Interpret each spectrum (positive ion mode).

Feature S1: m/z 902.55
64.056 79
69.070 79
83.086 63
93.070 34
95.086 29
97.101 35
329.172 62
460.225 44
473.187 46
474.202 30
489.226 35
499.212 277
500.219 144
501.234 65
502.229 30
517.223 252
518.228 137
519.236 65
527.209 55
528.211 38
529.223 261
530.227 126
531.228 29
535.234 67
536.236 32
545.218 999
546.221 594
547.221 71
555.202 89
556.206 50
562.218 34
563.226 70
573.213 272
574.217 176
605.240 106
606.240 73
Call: Likely formula C55H72N4O7 ([M+H]+, ion C55H73N4O7+). The selected precursor is its M+1 isotope peak. tR 659 s.

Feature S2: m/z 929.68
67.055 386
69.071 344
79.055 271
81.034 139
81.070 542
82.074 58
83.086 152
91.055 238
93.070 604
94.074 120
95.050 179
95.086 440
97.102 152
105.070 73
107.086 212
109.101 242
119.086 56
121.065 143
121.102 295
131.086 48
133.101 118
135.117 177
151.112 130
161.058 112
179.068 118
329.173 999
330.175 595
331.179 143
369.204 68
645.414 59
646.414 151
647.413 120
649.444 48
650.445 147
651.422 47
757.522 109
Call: Tentative composition C57H92NaO8+. The selected precursor is its M+2 isotope peak. tR 657 s.

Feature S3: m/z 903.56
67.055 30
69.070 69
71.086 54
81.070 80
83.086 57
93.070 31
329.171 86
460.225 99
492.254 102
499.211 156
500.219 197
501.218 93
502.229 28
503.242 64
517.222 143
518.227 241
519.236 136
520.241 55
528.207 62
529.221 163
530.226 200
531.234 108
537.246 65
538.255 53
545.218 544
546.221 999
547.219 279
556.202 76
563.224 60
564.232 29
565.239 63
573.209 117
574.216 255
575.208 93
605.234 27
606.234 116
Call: Small ions: 83.086 C6H11+, 81.070 C6H9+, 71.086 C5H11+, 69.070 C5H9+. No confident formula. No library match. tR 660 s.

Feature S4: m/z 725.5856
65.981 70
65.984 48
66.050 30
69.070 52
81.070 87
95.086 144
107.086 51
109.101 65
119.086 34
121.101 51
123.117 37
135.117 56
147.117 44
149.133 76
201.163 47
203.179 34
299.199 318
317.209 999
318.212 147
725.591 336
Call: Small ions: 149.133 C11H17+, 109.101 C8H13+, 107.086 C8H11+, 95.086 C7H11+, 81.070 C6H9+, 69.070 C5H9+. No confident formula. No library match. tR 658 s.

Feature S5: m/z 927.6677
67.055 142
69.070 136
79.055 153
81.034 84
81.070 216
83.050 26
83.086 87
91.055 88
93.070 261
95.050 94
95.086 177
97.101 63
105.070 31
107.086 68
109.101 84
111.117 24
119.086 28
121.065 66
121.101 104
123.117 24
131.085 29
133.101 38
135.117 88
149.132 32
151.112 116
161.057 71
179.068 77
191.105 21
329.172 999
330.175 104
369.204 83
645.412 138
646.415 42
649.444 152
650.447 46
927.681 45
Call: Small ions: 109.101 C8H13+, 107.086 C8H11+, 97.101 C7H13+, 95.086 C7H11+, 95.050 C6H7O+, 93.070 C7H9+, 91.055 C7H7+, 83.086 C6H11+, 81.070 C6H9+, 81.034 C5H5O+, 79.055 C6H7+, 69.070 C5H9+, 67.055 C5H7+. No confident formula. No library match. tR 659 s.

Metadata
Sample origin: Euphorbiaceae
MS platform: Q-Exactive Plus
Study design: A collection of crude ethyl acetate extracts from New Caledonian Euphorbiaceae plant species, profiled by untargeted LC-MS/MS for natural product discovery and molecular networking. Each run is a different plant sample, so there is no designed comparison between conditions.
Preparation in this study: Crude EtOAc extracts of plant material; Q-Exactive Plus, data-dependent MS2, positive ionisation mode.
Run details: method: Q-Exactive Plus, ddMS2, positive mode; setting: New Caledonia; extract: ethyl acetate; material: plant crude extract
Study: New Caledonian Euphorbiaceae part1
